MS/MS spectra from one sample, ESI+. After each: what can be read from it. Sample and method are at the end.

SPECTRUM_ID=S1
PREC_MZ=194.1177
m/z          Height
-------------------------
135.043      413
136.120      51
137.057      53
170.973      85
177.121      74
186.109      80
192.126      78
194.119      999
Ion formula probably C11H16NO2+. Elutes at 349 s.

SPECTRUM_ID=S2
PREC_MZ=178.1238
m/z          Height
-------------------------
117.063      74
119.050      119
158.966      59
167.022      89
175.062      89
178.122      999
Ion formula probably C11H16NO+. This scan alone may not settle the call. Elutes at 364 s.

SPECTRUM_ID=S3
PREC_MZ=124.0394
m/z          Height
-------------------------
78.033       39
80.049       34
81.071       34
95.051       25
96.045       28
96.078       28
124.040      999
[M+H]+ of C6H5NO2, probably nicotinic acid, O=C(O)c1cccnc1. This scan alone may not settle the call. Elutes at 381 s.
Fragment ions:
  78.033 C5H4N+ (CH2O2 lost)
  80.049 C5H6N+ (CO2 lost)
  96.045 C5H6NO+ (CO lost)
  124.040 C6H6NO2+ (precursor)
Ranked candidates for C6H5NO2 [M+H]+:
  nicotinic acid, O=C(O)c1cccnc1 (0.82)
  not listed (0.18)

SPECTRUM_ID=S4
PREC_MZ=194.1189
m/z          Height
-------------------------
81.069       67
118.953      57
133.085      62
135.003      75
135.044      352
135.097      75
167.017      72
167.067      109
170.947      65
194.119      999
Ion formula probably C11H16NO2+. This scan alone may not settle the call. Elutes at 382 s.

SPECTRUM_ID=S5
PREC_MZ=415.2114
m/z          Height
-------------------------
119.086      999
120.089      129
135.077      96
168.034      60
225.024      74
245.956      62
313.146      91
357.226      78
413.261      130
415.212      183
Ion C24H31O6+, likely [M+H]+ of C24H30O6; structure open. Elutes at 387 s.
Fragment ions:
  119.086 C9H11+
  313.146 C19H21O4+
  415.212 C24H31O6+ (precursor)

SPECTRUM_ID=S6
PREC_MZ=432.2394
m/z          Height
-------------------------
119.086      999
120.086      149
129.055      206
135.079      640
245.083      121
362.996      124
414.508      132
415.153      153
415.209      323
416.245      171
Composition C24H34NO6+; not identified further. This scan alone may not settle the call. Elutes at 390 s.
Fragment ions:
  119.086 C9H11+
  129.055 C6H9O3+
  135.079 C9H11O+
  245.083 C14H13O4+
  415.209 C24H31O6+ (NH3 lost)

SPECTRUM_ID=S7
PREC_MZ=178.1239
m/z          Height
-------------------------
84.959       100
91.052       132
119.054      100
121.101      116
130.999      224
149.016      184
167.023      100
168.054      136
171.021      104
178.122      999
Composition C11H16NO+; not identified further. This scan alone may not settle the call. Elutes at 428 s.

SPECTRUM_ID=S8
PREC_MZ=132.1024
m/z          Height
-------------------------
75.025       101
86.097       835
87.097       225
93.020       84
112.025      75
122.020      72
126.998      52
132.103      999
Ion C6H14NO2+, likely [M+H]+ of C6H13NO2; structure open. This scan alone may not settle the call. Elutes at 433 s.
Fragment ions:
  86.097 C5H12N+ (CH2O2 lost)
  132.103 C6H14NO2+ (precursor)
Ranked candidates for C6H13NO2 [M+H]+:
  Leucine, CC(C)CC(N)C(=O)O (0.23)
  not listed (0.77)

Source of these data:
Instrument: maXis
Run type: blank
Method: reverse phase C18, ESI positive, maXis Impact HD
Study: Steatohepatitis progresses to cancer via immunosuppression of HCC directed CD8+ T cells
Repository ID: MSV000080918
